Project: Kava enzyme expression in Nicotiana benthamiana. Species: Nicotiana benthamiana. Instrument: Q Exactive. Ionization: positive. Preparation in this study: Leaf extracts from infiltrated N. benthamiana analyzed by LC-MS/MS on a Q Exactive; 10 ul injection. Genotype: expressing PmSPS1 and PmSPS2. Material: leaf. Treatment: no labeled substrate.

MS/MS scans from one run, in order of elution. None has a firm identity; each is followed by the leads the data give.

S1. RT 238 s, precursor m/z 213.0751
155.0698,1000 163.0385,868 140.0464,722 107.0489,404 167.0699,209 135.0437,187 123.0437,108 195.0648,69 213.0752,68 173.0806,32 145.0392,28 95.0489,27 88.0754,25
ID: [M+H]+ of C10H12O5; a weak lead is Danielone, COc1cc(C(=O)CO)cc(OC)c1O or something close to it. Likely class: Organooxygen compounds.
Structure candidates for C10H12O5 [M+H]+, most likely first: Danielone, COc1cc(C(=O)CO)cc(OC)c1O: 0.44 | none of these: 0.56
Peak assignments: 107.0489: C7H7O+ | 123.0437: C7H7O2+ | 135.0437: C8H7O2+ | 140.0464: C7H8O3+• | 155.0698: C8H11O3+ | 163.0385: C9H7O3+ | 167.0699: C9H11O3+ | 195.0648: C10H11O4+ | 213.0752: precursor

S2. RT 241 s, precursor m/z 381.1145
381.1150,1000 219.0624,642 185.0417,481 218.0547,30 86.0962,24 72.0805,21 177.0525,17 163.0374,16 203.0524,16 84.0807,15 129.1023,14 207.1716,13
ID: [M+Na]+ of C16H22O9; a weak lead is COc1cc(C(C)=O)cc(OC)c1OC1OC(CO)C(O)C(O)C1O or something close to it. Likely class: Organooxygen compounds.
Structure candidates for C16H22O9 [M+Na]+, most likely first: COc1cc(C(C)=O)cc(OC)c1OC1OC(CO)C(O)C(O)C1O: 0.16 | none of these: 0.84
Peak assignments: 185.0417: C6H10NaO5+ | 219.0624: C10H12NaO4+ | 381.1150: precursor

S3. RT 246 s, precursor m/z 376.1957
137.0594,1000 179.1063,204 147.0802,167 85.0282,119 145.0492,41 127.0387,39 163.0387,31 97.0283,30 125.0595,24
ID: [M+NH4]+ of C17H26O8; a weak lead is COc1cc(CCC(C)O)ccc1OC1OC(CO)C(O)C(O)C1O or something close to it. Likely class: Organooxygen compounds.
Structure candidates for C17H26O8 [M+NH4]+, most likely first: COc1cc(CCC(C)O)ccc1OC1OC(CO)C(O)C(O)C1O: 0.23 | none of these: 0.77
Peak assignments: 85.0282: C4H5O2+ | 137.0594: C8H9O2+ | 145.0492: C6H9O4+ | 147.0802: C10H11O+ | 179.1063: C11H15O2+

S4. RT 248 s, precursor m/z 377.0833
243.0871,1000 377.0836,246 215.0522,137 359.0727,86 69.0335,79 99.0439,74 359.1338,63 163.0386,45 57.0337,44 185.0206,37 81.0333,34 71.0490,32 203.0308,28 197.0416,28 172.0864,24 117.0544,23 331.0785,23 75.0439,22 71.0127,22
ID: Ion formula C16H18NaO9+; adduct and structure open. May be an in-source fragment.

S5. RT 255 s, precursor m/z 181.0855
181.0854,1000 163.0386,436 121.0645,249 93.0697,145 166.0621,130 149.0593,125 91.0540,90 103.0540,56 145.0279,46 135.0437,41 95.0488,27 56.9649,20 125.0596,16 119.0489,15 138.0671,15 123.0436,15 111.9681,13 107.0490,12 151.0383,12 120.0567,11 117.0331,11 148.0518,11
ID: Ion formula C10H13O3+; adduct and structure open.
Structure candidates for C10H14O4 [M+H-H2O]+, most likely first: 1-(4-hydroxy-3,5-dimethoxyphenyl)ethanol, COc1cc(C(C)O)cc(OC)c1O: 0.08 | 4-(2-hydroxyethyl)-2,6-dimethoxyphenol, COc1cc(CCO)cc(OC)c1O: 0.03 | none of these: 0.89
Peak assignments: 91.0540: C7H7+ | 93.0697: C7H9+ | 95.0488: C6H7O+ | 103.0540: C8H7+ | 121.0645: C8H9O+ | 135.0437: C8H7O2+ | 149.0593: C9H9O2+ | 166.0621: C9H10O3+• | 181.0854: precursor

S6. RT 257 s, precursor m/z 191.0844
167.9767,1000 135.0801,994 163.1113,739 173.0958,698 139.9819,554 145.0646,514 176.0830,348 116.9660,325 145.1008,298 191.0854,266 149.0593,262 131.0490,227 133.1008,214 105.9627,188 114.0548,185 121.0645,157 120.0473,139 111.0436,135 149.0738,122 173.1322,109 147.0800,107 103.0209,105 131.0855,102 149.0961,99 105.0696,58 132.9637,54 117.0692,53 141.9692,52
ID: Tentative composition C7H15N2O2S+. This scan alone may not settle the call.

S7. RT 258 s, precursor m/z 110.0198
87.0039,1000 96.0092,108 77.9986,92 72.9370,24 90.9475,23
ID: Likely magnesium adduct ion: MgC2H4N3O+. This scan alone may not settle the call.

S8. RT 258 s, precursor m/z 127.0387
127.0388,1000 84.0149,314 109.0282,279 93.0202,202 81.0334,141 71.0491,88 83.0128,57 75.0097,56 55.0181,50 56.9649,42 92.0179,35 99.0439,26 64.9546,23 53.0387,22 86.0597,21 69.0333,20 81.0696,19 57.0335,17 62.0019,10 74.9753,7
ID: Ion formula C6H7O3+; adduct and structure open.

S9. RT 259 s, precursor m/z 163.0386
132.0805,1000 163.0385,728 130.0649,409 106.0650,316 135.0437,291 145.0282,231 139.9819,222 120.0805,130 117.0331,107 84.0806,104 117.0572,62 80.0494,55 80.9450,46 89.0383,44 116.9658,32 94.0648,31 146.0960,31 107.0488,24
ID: Mass differences fit H2O to 145.0282, CO to 135.0437, CH2O2 to 117.0331. Small ions: 84.0806 C5H10N+.

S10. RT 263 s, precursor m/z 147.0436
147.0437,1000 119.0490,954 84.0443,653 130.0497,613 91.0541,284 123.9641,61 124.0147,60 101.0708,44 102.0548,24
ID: Ion formula C9H7O2+; adduct and structure open.

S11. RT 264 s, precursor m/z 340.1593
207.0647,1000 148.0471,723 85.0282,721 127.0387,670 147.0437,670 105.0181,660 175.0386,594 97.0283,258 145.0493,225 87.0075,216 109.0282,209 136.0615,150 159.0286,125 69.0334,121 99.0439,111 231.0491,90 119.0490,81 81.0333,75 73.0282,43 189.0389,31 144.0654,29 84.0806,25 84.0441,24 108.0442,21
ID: Tentative composition C13H26NO9+.
Peak assignments: 69.0334: C4H5O+ | 73.0282: C3H5O2+ | 81.0333: C5H5O+ | 85.0282: C4H5O2+ | 87.0075: C3H3O3+ | 97.0283: C5H5O2+ | 99.0439: C5H7O2+ | 105.0181: C3H5O4+ | 109.0282: C6H5O2+ | 119.0490: C8H7O+ | 127.0387: C6H7O3+ | 145.0493: C6H9O4+ | 147.0437: C9H7O2+ | 159.0286: C6H7O5+ | 175.0386: C10H7O3+ | 207.0647: C11H11O4+

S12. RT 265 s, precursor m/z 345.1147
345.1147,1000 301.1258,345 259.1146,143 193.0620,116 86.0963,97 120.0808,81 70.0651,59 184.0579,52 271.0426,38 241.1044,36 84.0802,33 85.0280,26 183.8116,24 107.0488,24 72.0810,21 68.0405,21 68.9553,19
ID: Mass differences fit CO2 to 301.1258, C3H2O3 to 259.1146. Small ions: 120.0808 C8H10N+, 107.0488 C7H7O+, 86.0963 C5H12N+, 85.0280 C4H5O2+, 84.0802 C5H10N+, 72.0810 C4H10N+, 70.0651 C4H8N+.

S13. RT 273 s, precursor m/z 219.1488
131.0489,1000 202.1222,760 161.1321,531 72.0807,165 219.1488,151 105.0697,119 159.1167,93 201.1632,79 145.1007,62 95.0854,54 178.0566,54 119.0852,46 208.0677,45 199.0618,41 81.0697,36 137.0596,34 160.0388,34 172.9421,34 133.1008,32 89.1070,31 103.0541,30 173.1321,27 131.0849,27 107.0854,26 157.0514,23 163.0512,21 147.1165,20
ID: [M+H]+ of C13H18N2O; a weak lead is Cinnamoyl putrescin, NCCCCNC(=O)C=Cc1ccccc1 or something close to it. Likely class: Cinnamic acids and derivatives.
Structure candidates for C13H18N2O [M+H]+, most likely first: Cinnamoyl putrescin, NCCCCNC(=O)C=Cc1ccccc1: 0.48 | none of these: 0.52
Peak assignments: 72.0807: C4H10N+ | 95.0854: C7H11+ | 105.0697: C8H9+ | 119.0852: C9H11+ | 131.0489: C9H7O+ | 145.1007: C11H13+ | 159.1167: C12H15+ | 161.1321: C12H17+ | 202.1222: C13H16NO+ | 219.1488: precursor

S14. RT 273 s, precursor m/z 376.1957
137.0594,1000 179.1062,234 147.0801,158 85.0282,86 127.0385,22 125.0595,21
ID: [M+NH4]+ of C17H26O8; a weak lead is COc1cc(CCC(C)O)ccc1OC1OC(CO)C(O)C(O)C1O or something close to it. Likely class: Organooxygen compounds.
Structure candidates for C17H26O8 [M+NH4]+, most likely first: COc1cc(CCC(C)O)ccc1OC1OC(CO)C(O)C(O)C1O: 0.19 | none of these: 0.81
Peak assignments: 85.0282: C4H5O2+ | 137.0594: C8H9O2+ | 147.0801: C10H11O+ | 179.1062: C11H15O2+

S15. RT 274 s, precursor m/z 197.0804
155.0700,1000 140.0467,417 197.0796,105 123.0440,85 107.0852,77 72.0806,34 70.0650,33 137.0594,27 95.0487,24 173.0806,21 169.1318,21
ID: [M+H]+ of C10H12O4; a weak lead is 3',5'-Dimethoxy-4'-hydroxyacetophenone, COc1cc(C(C)=O)cc(OC)c1O or something close to it. Likely class: Organooxygen compounds.
Structure candidates for C10H12O4 [M+H]+, most likely first: 3',5'-Dimethoxy-4'-hydroxyacetophenone, COc1cc(C(C)=O)cc(OC)c1O: 0.28 | 1-(3-hydroxy-4,5-dimethoxyphenyl)ethanone, COc1cc(C(C)=O)cc(O)c1OC: 0.03 | none of these: 0.69
Peak assignments: 107.0852: C8H11+ | 123.0440: C7H7O2+ | 140.0467: C7H8O3+• | 155.0700: C8H11O3+ | 197.0796: precursor

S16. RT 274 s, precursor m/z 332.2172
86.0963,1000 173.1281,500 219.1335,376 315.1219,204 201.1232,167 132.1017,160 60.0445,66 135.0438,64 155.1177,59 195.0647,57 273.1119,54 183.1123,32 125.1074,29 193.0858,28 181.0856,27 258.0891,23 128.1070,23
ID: [M+H]+ of C15H29N3O5; a weak lead is Leu-Ser-Ile, CCC(C)C(NC(=O)C(CO)NC(=O)C(N)CC(C)C)C(=O)O or something close to it.
Structure candidates for C15H29N3O5 [M+H]+, most likely first: Ile-Ser-Ile, CCC(C)C(N)C(=O)NC(CO)C(=O)NC(C(=O)O)C(C)CC: 0.11 | Leu-Ser-Leu, CC(C)CC(N)C(=O)NC(CO)C(=O)NC(CC(C)C)C(=O)O: 0.06 | Ile-Ser-Leu, CCC(C)C(N)C(=O)NC(CO)C(=O)NC(CC(C)C)C(=O)O: 0.04 | Leu-Ser-Ile, CCC(C)C(NC(=O)C(CO)NC(=O)C(N)CC(C)C)C(=O)O: 0.04 | none of these: 0.75
Peak assignments: 60.0445: C2H6NO+ | 86.0963: C5H12N+ | 132.1017: C6H14NO2+ | 135.0438: C8H7O2+ | 155.1177: C8H15N2O+ | 173.1281: C8H17N2O2+ | 201.1232: C9H17N2O3+ | 219.1335: C9H19N2O4+

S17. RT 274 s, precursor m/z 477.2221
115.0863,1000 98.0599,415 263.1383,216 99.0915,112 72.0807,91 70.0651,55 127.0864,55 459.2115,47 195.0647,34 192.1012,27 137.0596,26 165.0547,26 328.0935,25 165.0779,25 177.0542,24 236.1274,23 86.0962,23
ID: Ion C24H33N2O8+, likely [M+H]+ of C24H32N2O8; structure open.
Peak assignments: 70.0651: C4H8N+ | 72.0807: C4H10N+ | 98.0599: C5H8NO+ | 99.0915: C5H11N2+ | 115.0863: C5H11N2O+ | 127.0864: C6H11N2O+ | 263.1383: C14H19N2O3+ | 459.2115: C24H31N2O7+

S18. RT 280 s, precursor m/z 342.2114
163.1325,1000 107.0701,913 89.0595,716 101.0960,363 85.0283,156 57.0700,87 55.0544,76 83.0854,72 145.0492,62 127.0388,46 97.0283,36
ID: Likely CCCCOCCOCCOC1OC(CO)C(O)C(O)C1O or a close isomer (C14H28O8, [M+NH4]+). Likely class: Organooxygen compounds.
Structure candidates for C14H28O8 [M+NH4]+, most likely first: CCCCOCCOCCOC1OC(CO)C(O)C(O)C1O: 0.74 | none of these: 0.26
Peak assignments: 55.0544: C4H7+ | 57.0700: C4H9+ | 83.0854: C6H11+ | 85.0283: C4H5O2+ | 89.0595: C4H9O2+ | 101.0960: C6H13O+ | 107.0701: C4H11O3+ | 127.0388: C6H7O3+ | 145.0492: C6H9O4+ | 163.1325: C8H19O3+

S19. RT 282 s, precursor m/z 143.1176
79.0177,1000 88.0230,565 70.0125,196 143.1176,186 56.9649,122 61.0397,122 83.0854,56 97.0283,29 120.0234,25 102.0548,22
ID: Ion formula C7H15N2O+; adduct and structure open. This scan alone may not settle the call. Some main peaks are unassigned, so the spectrum may be mixed.
